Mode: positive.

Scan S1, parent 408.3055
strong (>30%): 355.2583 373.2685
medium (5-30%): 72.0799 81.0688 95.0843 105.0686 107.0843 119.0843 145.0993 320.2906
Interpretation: Losses from the precursor: H2O + NH3 to 373.2685. Small ions: 72.0799 C4H10N+. No formula scored well. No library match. RT = 6.0 min

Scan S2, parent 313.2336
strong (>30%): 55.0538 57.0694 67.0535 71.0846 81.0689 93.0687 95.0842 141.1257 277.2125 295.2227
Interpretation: Losses from the precursor: H2O to 295.2227, 2 H2O to 277.2125. Small ions: 71.0846 C5H11+, 67.0535 C5H7+, 57.0694 C4H9+, 55.0538 C4H7+. No formula scored well. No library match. RT = 6.0 min

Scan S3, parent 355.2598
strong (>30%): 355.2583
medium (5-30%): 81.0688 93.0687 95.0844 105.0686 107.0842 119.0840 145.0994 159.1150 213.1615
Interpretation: No formula scored well. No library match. RT = 6.0 min

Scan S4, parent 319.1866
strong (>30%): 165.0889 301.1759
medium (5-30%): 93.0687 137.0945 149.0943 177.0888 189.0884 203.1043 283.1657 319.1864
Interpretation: Losses from the precursor: H2O to 301.1759, 2 H2O to 283.1657. No formula scored well. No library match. RT = 6.0 min

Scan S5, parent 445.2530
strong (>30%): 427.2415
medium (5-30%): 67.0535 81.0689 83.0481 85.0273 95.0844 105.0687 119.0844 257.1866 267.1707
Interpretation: Losses from the precursor: H2O to 427.2415. Small ions: 67.0535 C5H7+. No formula scored well. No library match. RT = 6.0 min

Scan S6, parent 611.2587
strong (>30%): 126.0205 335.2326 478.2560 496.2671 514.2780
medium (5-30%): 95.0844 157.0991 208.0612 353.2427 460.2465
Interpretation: No formula scored well. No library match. RT = 6.0 min

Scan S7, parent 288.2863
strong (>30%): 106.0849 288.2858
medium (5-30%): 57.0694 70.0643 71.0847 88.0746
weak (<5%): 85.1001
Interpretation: Small ions: 85.1001 C6H13+, 71.0847 C5H11+, 70.0643 C4H8N+, 57.0694 C4H9+. Commonly read as 70.0643 (proline immonium), though other structures fit. No formula scored well. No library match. RT = 6.0 min

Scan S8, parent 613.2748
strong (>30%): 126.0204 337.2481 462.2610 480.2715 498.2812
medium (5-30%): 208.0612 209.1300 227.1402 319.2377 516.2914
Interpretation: Ion formula probably C26H47N2O10S2+. The selected precursor is its M+2 isotope peak. RT = 6.0 min

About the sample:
Organism or sample type: Mus musculus
Mass spectrometer: Q Exactive
Study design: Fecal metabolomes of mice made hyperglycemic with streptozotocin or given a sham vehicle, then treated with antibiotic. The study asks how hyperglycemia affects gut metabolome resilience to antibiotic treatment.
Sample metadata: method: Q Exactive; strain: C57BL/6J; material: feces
Dataset: Hyperglycemic Gut Antibiotic Resilience
